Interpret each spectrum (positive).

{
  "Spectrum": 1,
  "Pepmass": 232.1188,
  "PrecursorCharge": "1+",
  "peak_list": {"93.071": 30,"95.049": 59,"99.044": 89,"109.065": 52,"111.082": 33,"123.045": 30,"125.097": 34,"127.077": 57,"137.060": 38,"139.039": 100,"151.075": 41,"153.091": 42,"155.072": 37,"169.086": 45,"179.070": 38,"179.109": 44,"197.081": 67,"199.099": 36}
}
Losses from the precursor: H2O + NH3 to 197.081. Main product ions: 197.081 C10H13O4+, 139.039 C7H7O3+, 99.044 C5H7O2+, 95.049 C6H7O+. Tentative composition C10H18NO5+. Confidence 0.51. tR 69 s.

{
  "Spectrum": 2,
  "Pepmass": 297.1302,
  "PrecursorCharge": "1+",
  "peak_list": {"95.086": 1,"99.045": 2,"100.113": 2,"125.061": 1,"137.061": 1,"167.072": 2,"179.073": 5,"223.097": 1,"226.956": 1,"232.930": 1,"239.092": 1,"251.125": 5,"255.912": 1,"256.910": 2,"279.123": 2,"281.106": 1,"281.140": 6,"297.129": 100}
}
Losses from the precursor: CH2O2 to 251.125. Fragments with one fitting formula: 125.061 C7H9O2+, 100.113 C6H14N+, 95.086 C7H11+. tR 69 s.

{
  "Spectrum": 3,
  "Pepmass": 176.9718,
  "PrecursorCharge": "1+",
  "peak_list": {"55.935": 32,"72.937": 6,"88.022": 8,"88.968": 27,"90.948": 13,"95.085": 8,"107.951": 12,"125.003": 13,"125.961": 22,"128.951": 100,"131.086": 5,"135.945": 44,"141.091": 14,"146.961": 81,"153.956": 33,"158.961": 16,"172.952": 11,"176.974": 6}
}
Reads as inorganic or metal-containing ion. Confidence 0.80. tR 73 s.

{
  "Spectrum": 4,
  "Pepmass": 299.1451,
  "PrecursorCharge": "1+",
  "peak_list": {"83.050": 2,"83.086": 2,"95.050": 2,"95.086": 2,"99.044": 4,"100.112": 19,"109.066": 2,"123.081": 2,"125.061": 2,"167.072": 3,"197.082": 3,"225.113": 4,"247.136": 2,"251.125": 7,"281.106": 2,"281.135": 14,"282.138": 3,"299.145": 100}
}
Losses from the precursor: H2O to 281.135. Tentative composition C13H24NaO6+. This scan alone may not settle the call. Confidence 0.69. tR 80 s.

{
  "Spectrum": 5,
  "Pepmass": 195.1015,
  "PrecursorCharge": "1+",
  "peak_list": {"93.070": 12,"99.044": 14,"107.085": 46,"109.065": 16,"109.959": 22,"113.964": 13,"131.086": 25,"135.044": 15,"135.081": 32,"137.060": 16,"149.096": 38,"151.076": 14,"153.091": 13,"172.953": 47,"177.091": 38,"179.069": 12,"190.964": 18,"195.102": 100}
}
Losses from the precursor: H2O to 177.091, CH2O2 + H2O to 131.086. Peaks explained: 177.091 C11H13O2+, 137.060 C8H9O2+, 135.044 C8H7O2+, 131.086 C10H11+, 109.065 C7H9O+, 107.085 C8H11+. Ion C11H15O3+, likely [M+H]+ of C11H14O3; structure open. Confidence 0.84. tR 67 s.

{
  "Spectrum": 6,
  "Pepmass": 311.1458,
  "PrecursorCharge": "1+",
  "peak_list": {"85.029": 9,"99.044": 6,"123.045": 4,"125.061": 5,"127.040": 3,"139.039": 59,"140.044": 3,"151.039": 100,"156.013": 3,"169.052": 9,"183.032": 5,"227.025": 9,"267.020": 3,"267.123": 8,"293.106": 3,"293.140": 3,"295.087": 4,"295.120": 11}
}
Fragments with one fitting formula: 125.061 C7H9O2+, 85.029 C4H5O2+. tR 77 s.

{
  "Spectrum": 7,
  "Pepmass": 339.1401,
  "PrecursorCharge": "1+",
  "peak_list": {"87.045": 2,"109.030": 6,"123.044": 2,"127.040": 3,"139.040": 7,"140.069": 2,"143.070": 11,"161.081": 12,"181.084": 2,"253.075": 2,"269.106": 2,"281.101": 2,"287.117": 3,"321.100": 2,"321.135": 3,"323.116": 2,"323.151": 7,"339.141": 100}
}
Fragments with one fitting formula: 109.030 C6H5O2+, 87.045 C4H7O2+. tR 74 s.

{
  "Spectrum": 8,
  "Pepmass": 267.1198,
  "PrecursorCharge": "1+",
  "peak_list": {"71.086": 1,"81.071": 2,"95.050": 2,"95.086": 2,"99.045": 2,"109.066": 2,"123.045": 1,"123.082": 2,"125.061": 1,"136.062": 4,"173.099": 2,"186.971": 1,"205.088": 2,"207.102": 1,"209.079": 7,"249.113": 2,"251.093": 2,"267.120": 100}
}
Tentative composition C12H20NaO5+. This scan alone may not settle the call. Confidence 0.78. tR 76 s.

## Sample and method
Organism or sample type: Homo sapiens
Mass spectrometer: Q Exactive
Preparation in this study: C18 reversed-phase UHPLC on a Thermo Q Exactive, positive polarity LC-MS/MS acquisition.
Material: feces
Method: C18 RP-UHPLC, positive mode, Q Exactive
Study: ONR HumanStudy
Keywords: Sleep
MassIVE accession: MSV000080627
